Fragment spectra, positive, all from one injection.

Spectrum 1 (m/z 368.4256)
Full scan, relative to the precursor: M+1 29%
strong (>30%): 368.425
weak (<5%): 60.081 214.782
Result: Best ion formula, uncertain: C25H54N+. A better scan would help confirm this. Observed at 15.8 min.

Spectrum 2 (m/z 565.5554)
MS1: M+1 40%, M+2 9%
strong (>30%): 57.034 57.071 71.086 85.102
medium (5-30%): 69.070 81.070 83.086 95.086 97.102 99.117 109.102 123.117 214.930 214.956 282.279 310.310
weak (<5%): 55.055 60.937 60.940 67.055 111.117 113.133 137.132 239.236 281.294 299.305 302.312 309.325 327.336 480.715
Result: Ranked ion formulas (unconfirmed): C37H73O3+, score 0.87. Top candidate: [M+H]+ of C37H72O3. Assuming C37H73O3+: main product ions: 123.117 C9H15+, 109.102 C8H13+, 99.117 C7H15+, 97.102 C7H13+, 95.086 C7H11+, 85.102 C6H13+, 83.086 C6H11+, 81.070 C6H9+, 71.086 C5H11+, 69.070 C5H9+, 57.071 C4H9+, 57.034 C3H5O+. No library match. Observed at 15.4 min.

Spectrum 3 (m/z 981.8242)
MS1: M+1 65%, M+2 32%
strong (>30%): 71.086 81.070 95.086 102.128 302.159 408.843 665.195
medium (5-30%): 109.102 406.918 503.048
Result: Best ion formula, uncertain: C61H114KO6+. Another ion of the same compound would help confirm this. Much of the strong signal is not assigned to this ion. Observed at 15.7 min.

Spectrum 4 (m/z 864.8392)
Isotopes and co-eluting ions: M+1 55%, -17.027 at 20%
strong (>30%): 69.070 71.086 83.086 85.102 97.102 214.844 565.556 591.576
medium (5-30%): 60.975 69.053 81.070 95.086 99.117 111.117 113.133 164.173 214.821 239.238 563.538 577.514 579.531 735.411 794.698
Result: Best ion formula, uncertain: C55H110NO5+. Observed at 15.5 min.
Peaks:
- 69.070: C5H9+
- 71.086: C5H11+
- 81.070: C6H9+
- 83.086: C6H11+
- 85.102: C6H13+
- 95.086: C7H11+
- 97.102: C7H13+
- 99.117: C7H15+
- 111.117: C8H15+
- 113.133: C8H17+
- 239.238: C16H31O+
- 565.556: C37H73O3+

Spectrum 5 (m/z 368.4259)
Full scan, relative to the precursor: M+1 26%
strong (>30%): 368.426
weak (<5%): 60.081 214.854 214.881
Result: Best ion formula, uncertain: C25H54N+. A better scan would help confirm this. Observed at 15.6 min.

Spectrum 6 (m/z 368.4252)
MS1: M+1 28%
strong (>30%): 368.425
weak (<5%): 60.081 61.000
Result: Best ion formula, uncertain: C25H54N+. Likely class: Organonitrogen compounds. Confidence 0.74. Observed at 15.4 min.
Peaks:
- 60.081: C3H10N+
- 368.425: precursor

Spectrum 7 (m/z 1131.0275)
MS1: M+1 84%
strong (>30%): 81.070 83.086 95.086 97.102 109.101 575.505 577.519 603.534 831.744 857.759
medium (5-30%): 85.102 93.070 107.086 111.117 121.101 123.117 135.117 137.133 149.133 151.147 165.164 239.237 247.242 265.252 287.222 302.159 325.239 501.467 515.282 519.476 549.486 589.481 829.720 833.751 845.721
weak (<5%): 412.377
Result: Best ion formula, uncertain: C71H136NO8+. Confidence 0.67. Observed at 15.4 min.
Peaks:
- 81.070: C6H9+
- 83.086: C6H11+
- 85.102: C6H13+
- 93.070: C7H9+
- 95.086: C7H11+
- 97.102: C7H13+
- 107.086: C8H11+
- 109.101: C8H13+
- 111.117: C8H15+
- 121.101: C9H13+
- 123.117: C9H15+
- 135.117: C10H15+
- 137.133: C10H17+
- 149.133: C11H17+
- 165.164: C12H21+
- 239.237: C16H31O+
- 287.222: C16H31O4+
- 325.239: C19H33O4+
- 501.467: C34H61O2+
- 831.744: C53H99O6+
- 857.759: C55H101O6+

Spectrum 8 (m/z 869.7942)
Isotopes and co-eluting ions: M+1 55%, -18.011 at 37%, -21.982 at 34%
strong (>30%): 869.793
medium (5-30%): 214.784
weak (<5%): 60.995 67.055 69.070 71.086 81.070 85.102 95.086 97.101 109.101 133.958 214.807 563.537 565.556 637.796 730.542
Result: Best ion formula, uncertain: C55H106NaO5+. Another ion of the same compound would help confirm this. Confidence 0.86. Observed at 15.5 min.
Peaks:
- 67.055: C5H7+
- 69.070: C5H9+
- 71.086: C5H11+
- 81.070: C6H9+
- 85.102: C6H13+
- 95.086: C7H11+
- 97.101: C7H13+
- 109.101: C8H13+
- 563.537: C35H72NaO3+
- 565.556: C37H73O3+
- 869.793: precursor

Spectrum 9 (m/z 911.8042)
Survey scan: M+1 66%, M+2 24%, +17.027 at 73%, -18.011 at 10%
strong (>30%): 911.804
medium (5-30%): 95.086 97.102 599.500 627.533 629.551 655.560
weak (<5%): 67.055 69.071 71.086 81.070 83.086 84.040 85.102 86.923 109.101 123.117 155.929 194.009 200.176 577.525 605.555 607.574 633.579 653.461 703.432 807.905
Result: Composition C57H108NaO6+; not identified further. Confidence 0.98. Observed at 15.4 min.
Peaks:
- 67.055: C5H7+
- 69.071: C5H9+
- 71.086: C5H11+
- 81.070: C6H9+
- 83.086: C6H11+
- 85.102: C6H13+
- 95.086: C7H11+
- 97.102: C7H13+
- 109.101: C8H13+
- 123.117: C9H15+
- 605.555: C39H73O4+
- 627.533: C39H72NaO4+
- 633.579: C39H78NaO4+
- 911.804: precursor

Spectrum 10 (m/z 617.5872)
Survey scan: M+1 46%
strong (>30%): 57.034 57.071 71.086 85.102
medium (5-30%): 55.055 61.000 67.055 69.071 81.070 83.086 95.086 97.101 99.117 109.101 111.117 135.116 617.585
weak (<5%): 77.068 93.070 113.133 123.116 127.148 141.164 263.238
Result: Ranked ion formulas (unconfirmed): C41H77O3+, score 0.89. Top candidate: [M+H]+ of C41H76O3. Assuming C41H77O3+: peaks explained: 135.116 C10H15+, 123.116 C9H15+, 113.133 C8H17+, 111.117 C8H15+, 109.101 C8H13+, 99.117 C7H15+, 97.101 C7H13+, 95.086 C7H11+, 85.102 C6H13+, 83.086 C6H11+, 81.070 C6H9+, 71.086 C5H11+, 69.071 C5H9+, 67.055 C5H7+, 57.071 C4H9+, 57.034 C3H5O+, 55.055 C4H7+. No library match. Observed at 15.5 min.

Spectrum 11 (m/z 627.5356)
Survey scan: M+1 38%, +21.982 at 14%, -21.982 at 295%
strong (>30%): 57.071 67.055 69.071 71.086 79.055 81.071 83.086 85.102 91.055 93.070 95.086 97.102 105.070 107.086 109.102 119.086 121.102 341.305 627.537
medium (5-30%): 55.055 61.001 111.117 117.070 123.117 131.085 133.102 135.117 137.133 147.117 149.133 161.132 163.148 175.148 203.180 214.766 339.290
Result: Best ion formula, uncertain: C41H71O4+. Confidence 0.51. Observed at 15.7 min.
Peaks:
- 55.055: C4H7+
- 57.071: C4H9+
- 67.055: C5H7+
- 69.071: C5H9+
- 71.086: C5H11+
- 79.055: C6H7+
- 81.071: C6H9+
- 83.086: C6H11+
- 85.102: C6H13+
- 91.055: C7H7+
- 93.070: C7H9+
- 95.086: C7H11+
- 97.102: C7H13+
- 105.070: C8H9+
- 107.086: C8H11+
- 109.102: C8H13+
- 111.117: C8H15+
- 117.070: C9H9+
- 119.086: C9H11+
- 121.102: C9H13+
- 123.117: C9H15+
- 131.085: C10H11+
- 133.102: C10H13+
- 135.117: C10H15+
- 137.133: C10H17+
- 147.117: C11H15+
- 149.133: C11H17+
- 161.132: C12H17+
- 163.148: C12H19+
- 175.148: C13H19+
- 203.180: C15H23+
- 339.290: C21H39O3+
- 341.305: C21H41O3+
- 627.537: precursor

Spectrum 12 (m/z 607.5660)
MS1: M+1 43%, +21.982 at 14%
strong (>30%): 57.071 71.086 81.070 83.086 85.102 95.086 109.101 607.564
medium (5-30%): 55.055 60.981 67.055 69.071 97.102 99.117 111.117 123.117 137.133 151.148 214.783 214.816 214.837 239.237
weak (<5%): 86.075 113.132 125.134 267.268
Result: Ranked ion formulas (unconfirmed): C39H75O4+, score 0.90. Top candidate: [M+H]+ of C39H74O4. Assuming C39H75O4+: peaks explained: 239.237 C16H31O+, 151.148 C11H19+, 137.133 C10H17+, 125.134 C9H17+, 123.117 C9H15+, 113.132 C8H17+, 111.117 C8H15+, 109.101 C8H13+, 99.117 C7H15+, 97.102 C7H13+, 95.086 C7H11+, 85.102 C6H13+, 83.086 C6H11+, 81.070 C6H9+, 71.086 C5H11+, 69.071 C5H9+, 67.055 C5H7+, 57.071 C4H9+, 55.055 C4H7+. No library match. Observed at 15.4 min.

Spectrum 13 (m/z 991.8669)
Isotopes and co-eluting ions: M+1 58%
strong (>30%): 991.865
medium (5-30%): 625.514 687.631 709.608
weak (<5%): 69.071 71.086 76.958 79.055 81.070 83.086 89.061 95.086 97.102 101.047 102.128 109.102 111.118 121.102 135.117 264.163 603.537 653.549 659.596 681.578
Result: Composition C63H116NaO6+; not identified further. Confidence 0.96. Observed at 15.6 min.
Peaks:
- 69.071: C5H9+
- 71.086: C5H11+
- 79.055: C6H7+
- 81.070: C6H9+
- 83.086: C6H11+
- 95.086: C7H11+
- 97.102: C7H13+
- 109.102: C8H13+
- 111.118: C8H15+
- 121.102: C9H13+
- 135.117: C10H15+
- 653.549: C41H74NaO4+
- 659.596: C41H80NaO4+
- 991.865: precursor

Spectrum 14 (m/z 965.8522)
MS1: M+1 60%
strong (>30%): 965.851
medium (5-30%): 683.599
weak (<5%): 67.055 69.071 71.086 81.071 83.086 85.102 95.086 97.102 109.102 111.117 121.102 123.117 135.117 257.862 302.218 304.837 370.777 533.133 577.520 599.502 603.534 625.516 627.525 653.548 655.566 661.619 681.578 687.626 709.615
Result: C61H114NaO6+; most likely C61H114O6 as [M+Na]+. No structure assigned. Confidence 0.88. Observed at 15.6 min.
Peaks:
- 67.055: C5H7+
- 69.071: C5H9+
- 71.086: C5H11+
- 81.071: C6H9+
- 83.086: C6H11+
- 85.102: C6H13+
- 95.086: C7H11+
- 97.102: C7H13+
- 109.102: C8H13+
- 111.117: C8H15+
- 121.102: C9H13+
- 123.117: C9H15+
- 135.117: C10H15+
- 599.502: C37H68NaO4+
- 653.548: C41H74NaO4+
- 687.626: C43H84NaO4+
- 709.615: C45H82NaO4+
- 965.851: precursor

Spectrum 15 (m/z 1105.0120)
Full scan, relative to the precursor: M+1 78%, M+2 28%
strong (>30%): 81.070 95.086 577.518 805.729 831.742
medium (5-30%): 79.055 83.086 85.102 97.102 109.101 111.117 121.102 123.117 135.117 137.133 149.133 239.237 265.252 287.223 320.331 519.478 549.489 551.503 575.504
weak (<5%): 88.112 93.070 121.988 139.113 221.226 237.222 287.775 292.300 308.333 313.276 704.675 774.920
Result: Composition C69H134NO8+; not identified further. Confidence 0.91. Observed at 15.4 min.
Peaks:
- 79.055: C6H7+
- 81.070: C6H9+
- 83.086: C6H11+
- 85.102: C6H13+
- 95.086: C7H11+
- 97.102: C7H13+
- 109.101: C8H13+
- 111.117: C8H15+
- 121.102: C9H13+
- 123.117: C9H15+
- 135.117: C10H15+
- 137.133: C10H17+
- 149.133: C11H17+
- 239.237: C16H31O+
- 287.223: C16H31O4+
- 320.331: C22H42N+
- 519.478: C34H63O3+
- 805.729: C51H97O6+

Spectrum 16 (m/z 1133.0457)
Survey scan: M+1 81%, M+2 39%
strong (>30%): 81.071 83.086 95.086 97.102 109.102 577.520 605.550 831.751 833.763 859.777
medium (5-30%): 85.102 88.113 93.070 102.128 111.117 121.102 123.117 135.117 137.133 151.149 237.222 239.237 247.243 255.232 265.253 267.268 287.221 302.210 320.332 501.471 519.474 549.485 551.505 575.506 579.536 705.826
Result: Best ion formula, uncertain: C71H138NO8+. Confidence 0.55. Observed at 15.7 min.
Peaks:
- 81.071: C6H9+
- 83.086: C6H11+
- 85.102: C6H13+
- 93.070: C7H9+
- 95.086: C7H11+
- 97.102: C7H13+
- 109.102: C8H13+
- 111.117: C8H15+
- 121.102: C9H13+
- 123.117: C9H15+
- 135.117: C10H15+
- 137.133: C10H17+
- 151.149: C11H19+
- 237.222: C16H29O+
- 239.237: C16H31O+
- 247.243: C18H31+
- 255.232: C16H31O2+
- 265.253: C18H33O+
- 267.268: C18H35O+
- 320.332: C22H42N+
- 833.763: C53H101O6+
- 859.777: C55H103O6+
Candidates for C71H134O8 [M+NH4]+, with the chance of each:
- CCCCCCCCC=CCCCCCCCC(=O)OCC(COC(=O)CCCCCCCCCCCCCCC)OC(=O)CCCCCCCCCCC(CCCCCC)OC(=O)CCCCCCCCCCCCCCC 0.15
- CCCCCCCCC=CCCCCCCCC(=O)OCC(COC(=O)CCCCCCCCCCCCCCCCC)OC(=O)CCCCCCCCC(CCCCCC)OC(=O)CCCCCCCCCCCCCCC 0.07
- CCCCCCCCC=CCCCCCCCC(=O)OCC(COC(=O)CCCCCCCCCCCCCCC)OC(=O)CCCCCCCC(CCCCCCCCC)OC(=O)CCCCCCCCCCCCCCC 0.04
- none of these 0.74

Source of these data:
Organism: Mus musculus
Instrument: Thermo Q Exactive HF-X Orbitrap
Genotype: wild type
Extract: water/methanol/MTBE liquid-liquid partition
Strain: C57BL/6J
Method: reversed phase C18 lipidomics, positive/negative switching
Material: liver
Sample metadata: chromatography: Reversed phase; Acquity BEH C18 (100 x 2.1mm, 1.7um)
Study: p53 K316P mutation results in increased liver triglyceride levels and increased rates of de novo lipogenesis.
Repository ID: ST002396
